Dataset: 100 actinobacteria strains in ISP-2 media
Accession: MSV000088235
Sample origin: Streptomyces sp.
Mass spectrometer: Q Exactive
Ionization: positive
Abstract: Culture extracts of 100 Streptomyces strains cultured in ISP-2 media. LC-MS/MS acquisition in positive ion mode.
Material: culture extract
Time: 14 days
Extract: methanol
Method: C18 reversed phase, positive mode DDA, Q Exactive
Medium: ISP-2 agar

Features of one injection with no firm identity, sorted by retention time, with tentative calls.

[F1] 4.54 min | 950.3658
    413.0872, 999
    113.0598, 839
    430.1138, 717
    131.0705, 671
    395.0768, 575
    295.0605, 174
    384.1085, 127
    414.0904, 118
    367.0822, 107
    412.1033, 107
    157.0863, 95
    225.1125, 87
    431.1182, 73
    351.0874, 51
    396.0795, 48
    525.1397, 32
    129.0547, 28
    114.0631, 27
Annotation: By mass alone: 157.0863 C8H13O3+, 131.0705 C6H11O3+, 113.0598 C6H9O2+. Formula: undetermined. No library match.

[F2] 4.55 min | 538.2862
    183.1018, 999 C10H15O3+
    113.0598, 647 C6H9O2+
    131.0704, 106 C6H11O3+
    184.1051, 56
    243.1229, 35
    225.1125, 25
Annotation: Ion C24H44NO12+, likely [M+NH4]+ of C24H40O12; structure open. Another ion of the same compound would help confirm this. Estimated probability 0.82.

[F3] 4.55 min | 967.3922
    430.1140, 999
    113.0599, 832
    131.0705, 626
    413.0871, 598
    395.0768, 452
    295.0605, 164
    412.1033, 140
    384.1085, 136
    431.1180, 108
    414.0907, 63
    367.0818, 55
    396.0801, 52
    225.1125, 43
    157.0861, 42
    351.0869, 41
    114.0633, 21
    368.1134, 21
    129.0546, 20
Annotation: By mass alone: 131.0705 C6H11O3+, 113.0599 C6H9O2+. Formula: undetermined. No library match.

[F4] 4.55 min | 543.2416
    543.2419, 999 precursor
    395.1682, 610 C18H28NaO8+
    283.1155, 93 C12H20NaO6+
    396.1717, 65
    455.1893, 64
    307.1154, 46 C14H20NaO6+
    171.0630, 14
Annotation: Ion C24H40NaO12+, likely [M+Na]+ of C24H40O12; structure open. Estimated probability 0.88.

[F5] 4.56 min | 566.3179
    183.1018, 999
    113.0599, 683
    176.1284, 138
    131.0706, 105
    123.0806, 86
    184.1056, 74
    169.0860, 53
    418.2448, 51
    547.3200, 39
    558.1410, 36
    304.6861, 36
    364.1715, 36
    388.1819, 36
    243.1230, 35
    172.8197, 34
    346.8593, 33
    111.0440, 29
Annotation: Candidate ion formulas, none certain: C26H48NO12+ (77% of fragment height). The first would be C26H44O12 as [M+NH4]+. Assuming C26H48NO12+: fragment formulas: 418.2448 C20H36NO8+, 183.1018 C10H15O3+, 176.1284 C8H18NO3+, 169.0860 C9H13O3+, 131.0706 C6H11O3+, 123.0806 C8H11O+, 113.0599 C6H9O2+. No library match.

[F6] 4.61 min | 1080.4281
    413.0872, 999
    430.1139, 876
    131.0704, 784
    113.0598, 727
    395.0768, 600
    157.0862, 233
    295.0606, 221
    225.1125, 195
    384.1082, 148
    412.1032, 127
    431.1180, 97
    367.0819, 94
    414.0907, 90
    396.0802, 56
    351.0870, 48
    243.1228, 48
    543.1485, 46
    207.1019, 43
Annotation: By mass alone: 157.0862 C8H13O3+, 131.0704 C6H11O3+, 113.0598 C6H9O2+. Formula: undetermined. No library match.

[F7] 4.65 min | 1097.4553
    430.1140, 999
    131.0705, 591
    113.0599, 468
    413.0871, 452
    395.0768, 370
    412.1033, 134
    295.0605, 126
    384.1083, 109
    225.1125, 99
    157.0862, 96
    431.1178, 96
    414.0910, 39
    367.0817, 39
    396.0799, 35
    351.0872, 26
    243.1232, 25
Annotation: By mass alone: 157.0862 C8H13O3+, 131.0705 C6H11O3+, 113.0599 C6H9O2+. Formula: undetermined. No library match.

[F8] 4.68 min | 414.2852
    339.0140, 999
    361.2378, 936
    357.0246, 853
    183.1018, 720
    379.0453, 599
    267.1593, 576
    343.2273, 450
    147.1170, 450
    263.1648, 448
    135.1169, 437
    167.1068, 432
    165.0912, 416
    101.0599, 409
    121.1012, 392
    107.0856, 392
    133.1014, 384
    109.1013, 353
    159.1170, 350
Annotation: By mass alone: 159.1170 C12H15+, 147.1170 C11H15+, 135.1169 C10H15+, 133.1014 C10H13+, 121.1012 C9H13+, 109.1013 C8H13+, 107.0856 C8H11+, 101.0599 C5H9O2+. Formula: undetermined. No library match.
